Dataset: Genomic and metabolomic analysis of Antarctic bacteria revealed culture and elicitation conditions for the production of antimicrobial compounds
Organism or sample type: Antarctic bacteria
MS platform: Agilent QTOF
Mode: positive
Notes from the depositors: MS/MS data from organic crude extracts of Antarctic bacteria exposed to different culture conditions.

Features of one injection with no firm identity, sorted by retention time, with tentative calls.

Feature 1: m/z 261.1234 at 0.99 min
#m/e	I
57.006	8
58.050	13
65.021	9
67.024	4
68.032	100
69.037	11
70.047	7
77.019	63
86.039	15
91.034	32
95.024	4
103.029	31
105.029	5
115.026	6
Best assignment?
The ion is C14H17N2O3+. This scan alone may not settle the call. Much of the strong signal is not assigned to this ion.

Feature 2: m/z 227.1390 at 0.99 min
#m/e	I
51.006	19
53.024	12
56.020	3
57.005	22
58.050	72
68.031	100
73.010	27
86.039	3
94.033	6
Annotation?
Ion formula probably C11H19N2O3+. This scan alone may not settle the call. Much of the strong signal is not assigned to this ion.

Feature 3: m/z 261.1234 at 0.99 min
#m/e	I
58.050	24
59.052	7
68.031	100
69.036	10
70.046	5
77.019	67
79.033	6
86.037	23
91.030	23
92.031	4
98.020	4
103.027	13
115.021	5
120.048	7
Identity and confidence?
Ion formula probably C14H17N2O3+. This scan alone may not settle the call. Much of the strong signal is not assigned to this ion.

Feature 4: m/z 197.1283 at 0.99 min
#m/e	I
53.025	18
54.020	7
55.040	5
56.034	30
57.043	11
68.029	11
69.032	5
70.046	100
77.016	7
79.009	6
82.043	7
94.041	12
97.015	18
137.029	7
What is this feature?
Ion formula probably C10H17N2O2+. This scan alone may not settle the call. Much of the strong signal is not assigned to this ion.

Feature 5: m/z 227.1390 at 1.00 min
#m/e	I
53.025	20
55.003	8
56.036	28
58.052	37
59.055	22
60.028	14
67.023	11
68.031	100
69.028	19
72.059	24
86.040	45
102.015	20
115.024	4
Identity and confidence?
Ion formula probably C11H19N2O3+. This scan alone may not settle the call. Much of the strong signal is not assigned to this ion.

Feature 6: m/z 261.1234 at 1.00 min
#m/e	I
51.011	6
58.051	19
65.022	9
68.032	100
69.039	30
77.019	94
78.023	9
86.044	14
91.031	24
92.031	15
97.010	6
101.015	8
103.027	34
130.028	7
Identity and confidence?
The ion is C14H17N2O3+. This scan alone may not settle the call. Much of the strong signal is not assigned to this ion.

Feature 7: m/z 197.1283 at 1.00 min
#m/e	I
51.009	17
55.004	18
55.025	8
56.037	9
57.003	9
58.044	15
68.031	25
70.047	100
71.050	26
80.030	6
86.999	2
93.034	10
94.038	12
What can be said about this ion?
Ion formula probably C10H17N2O2+. This scan alone may not settle the call. Much of the strong signal is not assigned to this ion.

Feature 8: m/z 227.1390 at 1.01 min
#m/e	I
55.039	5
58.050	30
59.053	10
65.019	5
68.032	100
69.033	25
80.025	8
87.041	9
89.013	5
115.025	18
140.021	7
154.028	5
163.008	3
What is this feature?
Ion formula probably C11H19N2O3+. This scan alone may not settle the call. Much of the strong signal is not assigned to this ion.
